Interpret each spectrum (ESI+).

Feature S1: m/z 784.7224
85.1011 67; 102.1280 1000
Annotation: Low-mass fragments fit 102.1280 C6H16N+, 85.1011 C6H13+. No formula scored well. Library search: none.

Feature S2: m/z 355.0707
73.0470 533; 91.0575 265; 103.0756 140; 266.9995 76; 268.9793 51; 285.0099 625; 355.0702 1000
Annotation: Reads as siloxane background ion.

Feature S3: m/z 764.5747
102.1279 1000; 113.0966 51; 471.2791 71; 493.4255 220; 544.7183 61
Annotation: Low-mass fragments fit 113.0966 C7H13O+, 102.1279 C6H16N+. No formula scored well. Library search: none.

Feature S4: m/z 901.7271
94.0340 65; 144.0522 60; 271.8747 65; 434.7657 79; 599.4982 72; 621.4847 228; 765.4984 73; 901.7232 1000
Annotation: Best ion formula, uncertain: C57H98NaO6+.

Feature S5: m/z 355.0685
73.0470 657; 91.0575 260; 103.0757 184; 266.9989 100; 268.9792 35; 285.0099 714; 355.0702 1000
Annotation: Reads as siloxane background ion.

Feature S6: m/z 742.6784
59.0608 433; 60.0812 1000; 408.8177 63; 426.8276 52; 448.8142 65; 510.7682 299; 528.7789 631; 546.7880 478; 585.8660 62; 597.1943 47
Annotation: Low-mass fragments fit 60.0812 C3H10N+, 59.0608 C2H7N2+. No formula scored well. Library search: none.

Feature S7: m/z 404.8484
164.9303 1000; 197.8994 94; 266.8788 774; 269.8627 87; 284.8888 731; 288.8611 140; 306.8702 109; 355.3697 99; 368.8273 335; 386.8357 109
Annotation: Reads as inorganic or metal-containing ion.

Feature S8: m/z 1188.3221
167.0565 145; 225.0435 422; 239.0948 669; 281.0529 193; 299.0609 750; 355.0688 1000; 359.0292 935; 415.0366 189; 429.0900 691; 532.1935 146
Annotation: Low-mass fragments fit 167.0565 C6H7N4O2+. No formula scored well. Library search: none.

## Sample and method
Species: Homo sapiens
Acquired on: Thermo Q Exactive Orbitrap
Preparation in this study: Single-phase butanol-methanol (1:1) extraction from cell plates with Splash Lipidomix internal standard; CSH C18 reversed-phase UPLC, Q Exactive Orbitrap, positive and negative ESI.
Sample metadata: extract: butanol-methanol (1:1); material: LNCaP AI cells; method: positive polarity, reversed-phase C18; chromatography: Reversed phase; Acquity CSH C18 (100 x 2.1mm, 1.7um)
Study: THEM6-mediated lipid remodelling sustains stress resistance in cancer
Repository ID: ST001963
